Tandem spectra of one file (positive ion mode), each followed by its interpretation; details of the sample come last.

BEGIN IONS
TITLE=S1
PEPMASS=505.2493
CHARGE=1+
84.081 24 C5H10N+
86.096 40 C5H12N+
96.044 22 C5H6NO+
116.070 85 C5H10NO2+
164.107 78 C10H14NO+
165.066 22 C8H9N2O2+
181.133 29 C10H17N2O+
194.117 34 C11H16NO2+
196.060 59 C9H10NO4+
207.113 24 C11H15N2O2+
209.128 25 C11H17N2O2+
212.128 28 C11H18NO3+
230.138 55 C11H20NO4+
278.149 67 C14H20N3O3+
279.132 25
306.144 100 C17H22O5+•
336.155 26 C18H24O6+•
421.206 81
END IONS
Best ion formula, uncertain: C21H37N4O10+. Elutes at 0.6 min.

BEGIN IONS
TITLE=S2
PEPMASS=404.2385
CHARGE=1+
70.065 26 C4H8N+
72.081 38 C4H10N+
82.065 26 C5H8N+
84.081 44 C5H10N+
86.096 96 C5H12N+
89.060 24 C4H9O2+
129.102 22 C6H13N2O+
149.107 21 C9H13N2+
166.134 43 C9H16N3+
195.149 66 C11H19N2O+
223.144 40 C12H19N2O2+
225.160 27 C12H21N2O2+
239.148 19 C10H23O6+
254.186 22 C13H24N3O2+
320.196 100 C17H26N3O3+ (loss of CH8O4)
350.208 26 C18H28N3O4+ (loss of 3 H2O)
386.234 22
404.240 23 C18H34N3O7+ precursor
END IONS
Best ion formula, uncertain: C18H34N3O7+. Another ion of the same compound would help confirm this. Elutes at 0.6 min.

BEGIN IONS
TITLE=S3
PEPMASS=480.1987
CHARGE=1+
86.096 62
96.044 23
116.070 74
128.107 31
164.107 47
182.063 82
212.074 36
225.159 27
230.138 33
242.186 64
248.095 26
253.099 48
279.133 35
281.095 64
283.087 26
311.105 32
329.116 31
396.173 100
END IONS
By mass alone: 116.070 C5H10NO2+, 86.096 C5H12N+. Often a marker: 86.096 (leucine or isoleucine immonium); isomers are possible. Elutes at 0.7 min.

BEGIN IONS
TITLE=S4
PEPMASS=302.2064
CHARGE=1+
70.065 10 C4H8N+
72.081 50 C4H10N+
84.081 10 C5H10N+
86.096 100 C5H12N+
102.091 7 C5H12NO+
110.071 33 C5H8N3+
116.070 18 C5H10NO2+
128.107 4 C7H14NO+
129.102 6 C6H13N2O+
132.065 5 C5H10NO3+
143.118 4 C7H15N2O+
156.077 4 C6H10N3O2+
158.117 16 C8H16NO2+
159.113 6 C7H15N2O2+
185.165 54 C10H21N2O+
189.123 7 C8H17N2O3+
203.139 7 C9H19N2O3+ (loss of C5H9NO)
213.160 17 C11H21N2O2+ (loss of C3H7NO2)
END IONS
[M+H]+ of C14H27N3O4; a weak lead is Ile-Val-Ala, CCC(C)C(N)C(=O)NC(C(=O)NC(C)C(=O)O)C(C)C or something close to it. Elutes at 0.7 min.
Chance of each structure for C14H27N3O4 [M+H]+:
  0.23 Ile-Val-Ala, CCC(C)C(N)C(=O)NC(C(=O)NC(C)C(=O)O)C(C)C
  0.04 Val-Ile-Ala, CCC(C)C(NC(=O)C(N)C(C)C)C(=O)NC(C)C(=O)O
  0.03 Leu-Val-Ala, CC(C)CC(N)C(=O)NC(C(=O)NC(C)C(=O)O)C(C)C
  0.70 other

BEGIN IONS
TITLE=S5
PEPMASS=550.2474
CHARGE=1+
70.065 34 C4H8N+
84.081 19 C5H10N+
86.096 47 C5H12N+
116.071 28 C5H10NO2+
128.107 18 C7H14NO+
138.053 18 C5H9NNaO2+
178.059 51 C6H9N3NaO2+
187.107 28 C8H15N2O3+
188.043 22 C7H7N3NaO2+
270.130 36
291.141 25 C11H24NaO7+
297.092 18
315.142 39
333.153 33
430.206 27
435.183 27 C18H28N4NaO7+
453.198 28
550.247 100 C23H37N5NaO9+ precursor
END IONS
Best ion formula, uncertain: C23H37N5NaO9+. Another ion of the same compound would help confirm this. Elutes at 0.7 min.

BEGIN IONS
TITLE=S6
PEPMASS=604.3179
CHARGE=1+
70.065 46 C4H8N+
86.096 7 C5H12N+
133.061 7 C4H9N2O3+
164.107 7 C10H14NO+
180.102 8 C10H14NO2+
194.117 13 C11H16NO2+
198.112 12 C10H16NO3+
213.087 11 C9H13N2O4+
216.123 10
230.113 100 C9H16N3O4+
230.138 39 C11H20NO4+
248.149 10 C11H22NO5+
263.175 20 C15H23N2O2+
265.190 8 C15H25N2O2+
291.169 12 C16H23N2O3+
293.185 28 C16H25N2O3+
311.196 12 C16H27N2O4+
321.180 23 C17H25N2O4+
END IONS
Ion C26H46N5O11+, likely [M+H]+ of C26H45N5O11; structure open. Elutes at 0.7 min.

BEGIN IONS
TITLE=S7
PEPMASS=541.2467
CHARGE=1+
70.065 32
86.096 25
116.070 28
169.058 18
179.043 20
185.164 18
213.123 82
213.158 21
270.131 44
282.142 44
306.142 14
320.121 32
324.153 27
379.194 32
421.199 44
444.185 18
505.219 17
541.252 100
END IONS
Precursor loses C6H10O5 to 379.194. By mass alone: 116.070 C5H10NO2+, 86.096 C5H12N+, 70.065 C4H8N+. Often a marker: 86.096 (leucine or isoleucine immonium), 70.065 (proline immonium); isomers are possible. Elutes at 0.7 min.

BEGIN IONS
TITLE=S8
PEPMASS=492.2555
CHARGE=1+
70.065 19 C4H8N+
72.081 56 C4H10N+
86.096 48 C5H12N+
116.070 100 C5H10NO2+
152.070 23 C8H10NO2+
164.107 36 C10H14NO+
230.139 70 C11H20NO4+
264.134 25 C13H18N3O3+
265.155 99 C14H21N2O3+
292.129 29
293.150 70
295.128 23
295.164 27 C15H23N2O4+
312.155 24 C14H22N3O5+
313.177 32 C15H25N2O5+
340.150 22 C17H24O7+•
341.173 27 C19H23N3O3+•
408.213 53 C20H30N3O6+ (loss of CH8O4)
END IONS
Ion C21H38N3O10+, likely [M+H]+ of C21H37N3O10; structure open. Elutes at 0.7 min.
Chance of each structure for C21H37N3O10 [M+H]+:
  0.09 CC(C)CC(NCC(=O)C(O)C(O)C(O)CO)C(=O)NC(C(=O)N1CCCC1C(=O)O)C(C)O (in silico)
  0.05 CCC(C)C(NCC(=O)C(O)C(O)C(O)CO)C(=O)NC(C(=O)N1CCCC1C(=O)O)C(C)O (in silico)
  0.86 other

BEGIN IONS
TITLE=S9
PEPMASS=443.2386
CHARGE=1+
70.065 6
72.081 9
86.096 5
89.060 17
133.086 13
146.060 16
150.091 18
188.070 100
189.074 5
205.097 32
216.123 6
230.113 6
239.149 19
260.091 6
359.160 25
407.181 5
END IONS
Ranked ion formulas (unconfirmed): C21H35N2O8+ (87% of fragment height). By mass alone: 89.060 C4H9O2+, 86.096 C5H12N+, 72.081 C4H10N+, 70.065 C4H8N+. Often a marker: 89.060 (polyethylene glycol unit); isomers are possible. Elutes at 0.7 min.

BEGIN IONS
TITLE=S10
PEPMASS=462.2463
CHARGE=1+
70.065 22 C4H8N+
86.096 66 C5H12N+
89.060 43 C4H9O2+
116.070 73 C5H10NO2+
122.060 19 C7H8NO+
133.086 26
164.107 21 C10H14NO+
188.091 55 C8H14NO4+
212.128 27 C11H18NO3+
230.138 49 C11H20NO4+
235.144 100 C13H19N2O2+
263.138 77
265.154 24 C14H21N2O3+
283.166 71 C14H23N2O4+
293.149 25
301.175 20 C14H25N2O5+
311.159 24 C15H23N2O5+
378.202 50 C19H28N3O5+ (loss of CH8O4)
END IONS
Ion C20H36N3O9+, likely [M+H]+ of C20H35N3O9; structure open. Elutes at 0.8 min.
Chance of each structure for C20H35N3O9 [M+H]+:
  0.07 CC(C)CC(NC(=O)C(C)NCC(=O)C(O)C(O)C(O)CO)C(=O)N1CCCC1C(=O)O (in silico)
  0.05 CCC(C)C(NC(=O)C(C)NCC(=O)C(O)C(O)C(O)CO)C(=O)N1CCCC1C(=O)O (in silico)
  0.88 other

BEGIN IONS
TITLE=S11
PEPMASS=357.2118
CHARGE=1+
70.065 9 C4H8N+
84.081 12 C5H10N+
86.096 100 C5H12N+
89.060 13 C4H9O2+
103.039 12 C4H7O3+
116.070 15 C5H10NO2+
129.102 86 C6H13N2O+
131.118 28 C6H15N2O+
133.086 9
164.107 9 C10H14NO+
196.133 5 C11H18NO2+
208.096 6 C11H14NO3+
225.123 12 C11H17N2O3+
226.119 4 C10H16N3O3+
242.149 26 C11H20N3O3+
242.186 14 C12H24N3O2+
309.180 12
END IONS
[M+H]+ of C16H28N4O5; a weak lead is Ile-Gln-Pro, CCC(C)C(N)C(=O)NC(CCC(N)=O)C(=O)N1CCCC1C(=O)O or something close to it. Likely class: Carboxylic acids and derivatives. Elutes at 0.8 min.

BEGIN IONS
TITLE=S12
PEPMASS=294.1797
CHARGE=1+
70.065 12 C4H8N+
83.060 18 C4H7N2+
84.044 11 C4H6NO+
84.081 100 C5H10N+
86.096 63 C5H12N+
88.039 8 C3H6NO2+
120.081 66 C8H10N+
129.102 31 C6H13N2O+
132.081 8 C9H10N+
147.113 12 C6H15N2O2+
166.086 15 C9H12NO2+
177.102 17 C10H13N2O+
178.086 13 C10H12NO2+
219.160 35 C14H21NO+•
220.164 10
247.155 19
276.131 9
294.183 12 C15H24N3O3+ precursor
END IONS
[M+H]+ of C15H23N3O3; a weak lead is Lysylphenylalanine, NCCCCC(N)C(=O)NC(Cc1ccccc1)C(=O)O or something close to it. Likely class: Carboxylic acids and derivatives. Elutes at 0.8 min.
Chance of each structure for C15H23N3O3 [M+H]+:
  0.51 Lysylphenylalanine, NCCCCC(N)C(=O)NC(Cc1ccccc1)C(=O)O
  0.05 phenylalanyllysine, NCCCCC(NC(=O)C(N)Cc1ccccc1)C(=O)O
  0.44 other

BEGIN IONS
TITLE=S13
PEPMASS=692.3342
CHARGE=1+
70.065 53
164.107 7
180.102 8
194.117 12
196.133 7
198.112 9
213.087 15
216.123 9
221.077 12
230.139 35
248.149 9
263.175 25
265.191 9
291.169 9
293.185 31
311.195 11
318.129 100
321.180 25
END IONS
By mass alone: 164.107 C10H14NO+, 70.065 C4H8N+. Often a marker: 70.065 (proline immonium); isomers are possible. Elutes at 0.8 min.

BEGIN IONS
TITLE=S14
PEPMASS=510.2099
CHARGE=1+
70.065 19 C4H8N+
86.096 39 C5H12N+
104.053 21 C4H10NS+
116.070 100 C5H10NO2+
128.107 40 C7H14NO+
157.098 14 C7H13N2O2+
239.084 16
247.111 29
267.079 22
283.107 28
287.105 14 C12H19N2O4S+
297.090 22
311.104 25
313.122 23 C14H21N2O4S+
315.099 14 C13H19N2O5S+
331.131 16 C14H23N2O5S+
341.116 17
426.169 23 C19H28N3O6S+ (loss of CH8O4)
END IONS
Ion C20H36N3O10S+, likely [M+H]+ of C20H35N3O10S; structure open. Elutes at 0.8 min.
Chance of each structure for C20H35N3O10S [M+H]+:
  0.15 CSCCC(NC(=O)C(NCC(=O)C(O)C(O)C(O)CO)C(C)O)C(=O)N1CCCC1C(=O)O (in silico)
  0.85 other

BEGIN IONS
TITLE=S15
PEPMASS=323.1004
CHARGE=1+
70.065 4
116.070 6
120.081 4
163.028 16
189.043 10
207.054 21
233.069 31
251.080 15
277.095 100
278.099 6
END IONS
Likely metal adduct ion. Elutes at 0.8 min.

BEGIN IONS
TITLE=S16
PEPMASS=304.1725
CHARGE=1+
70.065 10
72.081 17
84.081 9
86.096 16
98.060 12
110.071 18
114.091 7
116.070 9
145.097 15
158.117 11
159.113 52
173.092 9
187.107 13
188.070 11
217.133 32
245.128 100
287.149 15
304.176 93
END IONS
By mass alone: 145.097 C6H13N2O2+, 86.096 C5H12N+, 84.081 C5H10N+, 72.081 C4H10N+, 70.065 C4H8N+. Often a marker: 86.096 (leucine or isoleucine immonium); isomers are possible. Elutes at 0.9 min.

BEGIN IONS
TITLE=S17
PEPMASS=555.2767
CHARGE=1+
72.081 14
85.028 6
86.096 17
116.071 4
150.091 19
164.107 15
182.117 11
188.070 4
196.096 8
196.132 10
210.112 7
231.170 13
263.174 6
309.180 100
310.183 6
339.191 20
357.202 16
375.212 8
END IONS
Precursor loses C12H20O10 to 231.170. By mass alone: 86.096 C5H12N+, 85.028 C4H5O2+, 72.081 C4H10N+. Often a marker: 86.096 (leucine or isoleucine immonium); isomers are possible. Elutes at 0.9 min.

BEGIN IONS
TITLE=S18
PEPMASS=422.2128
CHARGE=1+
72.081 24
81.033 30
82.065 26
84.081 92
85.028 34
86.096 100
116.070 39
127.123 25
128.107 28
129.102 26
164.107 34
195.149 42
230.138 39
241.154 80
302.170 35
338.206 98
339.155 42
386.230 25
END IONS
Ranked ion formulas (unconfirmed): C17H32N3O9+ (96% of fragment height). By mass alone: 127.123 C7H15N2+, 116.070 C5H10NO2+, 86.096 C5H12N+, 85.028 C4H5O2+, 84.081 C5H10N+, 82.065 C5H8N+, 72.081 C4H10N+. Often a marker: 86.096 (leucine or isoleucine immonium), 84.081 (lysine or pipecolate immonium); isomers are possible. Elutes at 0.9 min.

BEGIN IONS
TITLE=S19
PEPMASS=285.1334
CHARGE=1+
70.065 13 C4H8N+
86.096 13 C5H12N+
87.044 9 C4H7O2+
89.060 14
103.039 17
110.071 72 C5H8N3+
116.070 22 C5H10NO2+
120.081 18 C8H10N+
126.091 8 C7H12NO+
133.086 10
166.061 18 C7H8N3O2+
173.092 10
212.118 27 C13H14N3+ (loss of C2H3NO2)
239.149 10
257.139 16 C14H17N4O+ (loss of CO)
266.138 6
268.107 9 C15H14N3O2+ (loss of NH3)
285.134 100 C15H17N4O2+ precursor
END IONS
Ion C15H17N4O2+, likely [M+H]+ of C15H16N4O2; structure open. This scan alone may not settle the call. Elutes at 0.9 min.
Chance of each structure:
  0.38 CYCLO(-HIS-PHE), O=C1NC(Cc2cnc[nH]2)C(=O)NC1Cc1ccccc1 as [M+H]+
  0.03 Phe-his, NC(Cc1ccccc1)C(=O)NC(Cc1cnc[nH]1)C(=O)O as [M+H-H2O]+
  0.59 other

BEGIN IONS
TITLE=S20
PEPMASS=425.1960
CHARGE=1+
70.065 18 C4H8N+
86.096 81 C5H12N+
96.044 19 C5H6NO+
164.107 47 C10H14NO+
168.077 24
188.070 15 C11H10NO2+
194.117 20 C11H16NO2+
196.133 15 C11H18NO2+
212.128 23 C11H18NO3+
228.069 22 C10H14NO3S+
230.138 49 C11H20NO4+
261.054 30
263.141 21 C11H23N2O3S+
276.090 13 C11H18NO5S+
341.153 100 C16H25N2O4S+ (loss of CH8O4)
371.163 50 C17H27N2O5S+ (loss of 3 H2O)
389.173 46 C17H29N2O6S+ (loss of 2 H2O)
407.184 17 C17H31N2O7S+ (loss of H2O)
END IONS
Best ion formula, uncertain: C17H33N2O8S+. Elutes at 0.9 min.

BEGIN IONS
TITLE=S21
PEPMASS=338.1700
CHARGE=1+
70.065 24 C4H8N+
72.081 44 C4H10N+
86.096 19 C5H12N+
116.070 17 C5H10NO2+
120.081 100 C8H10N+
128.107 18 C7H14NO+
129.102 77 C6H13N2O+
130.065 16 C9H8N+
136.076 42 C8H10NO+
146.060 19 C9H8NO+
165.055 20 C9H9O3+
166.086 19 C9H12NO2+
182.081 34 C9H12NO3+
188.071 35 C11H10NO2+
191.118 30 C11H15N2O+
229.097 28 C13H13N2O2+
302.099 17
338.171 24 C16H24N3O5+ precursor
END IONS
Best ion formula, uncertain: C16H24N3O5+. Elutes at 0.9 min.
Chance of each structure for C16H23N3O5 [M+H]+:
  0.21 Gly-Val-Tyr, CC(C)C(NC(=O)CN)C(=O)NC(Cc1ccc(O)cc1)C(=O)O
  0.05 Val-Gly-Tyr, CC(C)C(N)C(=O)NCC(=O)NC(Cc1ccc(O)cc1)C(=O)O
  0.74 other

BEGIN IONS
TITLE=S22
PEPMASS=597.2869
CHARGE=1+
60.056 11
70.065 99 C4H8N+
72.081 9 C4H10N+
86.096 28 C5H12N+
112.087 33 C5H10N3+
116.071 78 C5H10NO2+
125.071 21 C6H9N2O+
136.076 13 C8H10NO+
140.081 28 C6H10N3O+
157.108 9 C6H13N4O+
188.070 26 C11H10NO2+
231.113 34 C13H15N2O2+
232.118 39
259.106 10
275.151 12 C14H19N4O2+
435.190 100
507.213 22
597.289 84 C26H41N6O10+ precursor
END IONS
Ion C26H41N6O10+, likely [M+H]+ of C26H40N6O10; structure open. Elutes at 0.9 min.

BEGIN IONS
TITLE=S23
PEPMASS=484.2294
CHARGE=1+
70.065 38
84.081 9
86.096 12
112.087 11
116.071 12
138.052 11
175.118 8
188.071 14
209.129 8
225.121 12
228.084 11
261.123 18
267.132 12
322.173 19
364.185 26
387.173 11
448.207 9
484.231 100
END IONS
Precursor loses 2 H2O to 448.207. By mass alone: 116.071 C5H10NO2+, 112.087 C5H10N3+, 86.096 C5H12N+, 84.081 C5H10N+, 70.065 C4H8N+. Often a marker: 86.096 (leucine or isoleucine immonium), 84.081 (lysine or pipecolate immonium), 70.065 (proline immonium); isomers are possible. Elutes at 0.9 min.

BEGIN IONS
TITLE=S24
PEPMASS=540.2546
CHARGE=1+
70.065 29 C4H8N+
72.081 19 C4H10N+
116.070 76 C5H10NO2+
136.076 27 C8H10NO+
150.091 41 C9H12NO+
180.102 27 C10H14NO2+
198.113 23 C10H16NO3+
213.123 22 C10H17N2O3+
214.086 24 C13H12NO2+
216.123 97 C10H18NO4+
313.154 100 C18H21N2O3+
315.169 21 C18H23N2O3+
341.149 65
343.166 21 C19H23N2O4+
361.176 47 C19H25N2O5+
371.160 21
379.189 24
456.212 41 C24H30N3O6+ (loss of CH8O4)
END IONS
Ion C25H38N3O10+, likely [M+H]+ of C25H37N3O10; structure open. Elutes at 0.9 min.
Chance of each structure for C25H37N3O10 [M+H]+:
  0.11 CC(C)C(NCC(=O)C(O)C(O)C(O)CO)C(=O)NC(Cc1ccc(O)cc1)C(=O)N1CCCC1C(=O)O (in silico)
  0.06 CC(C)C(NC(=O)C(Cc1ccc(O)cc1)NCC(=O)C(O)C(O)C(O)CO)C(=O)N1CCCC1C(=O)O (in silico)
  0.83 other

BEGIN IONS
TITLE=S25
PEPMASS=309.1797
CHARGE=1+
70.065 71 C4H8N+
72.081 37 C4H10N+
84.081 76 C5H10N+
86.096 49 C5H12N+
116.070 25 C5H10NO2+
120.081 100 C8H10N+
129.102 27 C6H13N2O+
150.091 47 C9H12NO+
164.107 38 C10H14NO+
166.086 36 C9H12NO2+
191.118 24 C11H15N2O+
192.102 16 C11H14NO2+
211.105 17
230.138 16 C11H20NO4+ (loss of C5H5N)
285.075 22
303.086 47
304.089 23
309.180 42 C16H25N2O4+ precursor
END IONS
Ion C16H25N2O4+, likely [M+H]+ of C16H24N2O4; structure open. Elutes at 1.0 min.
Chance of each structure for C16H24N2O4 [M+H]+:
  0.17 Bestatin, CC(C)CC(NC(=O)C(O)C(N)Cc1ccccc1)C(=O)O
  0.83 other

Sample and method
Source: Homo sapiens
Mass spectrometer: Q Exactive
Study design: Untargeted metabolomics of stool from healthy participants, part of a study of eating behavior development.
Extract: ethanol-water (9:1)
Material: stool
Method: C18 RP-UHPLC, Q Exactive, positive mode
Clinical group: healthy
Project: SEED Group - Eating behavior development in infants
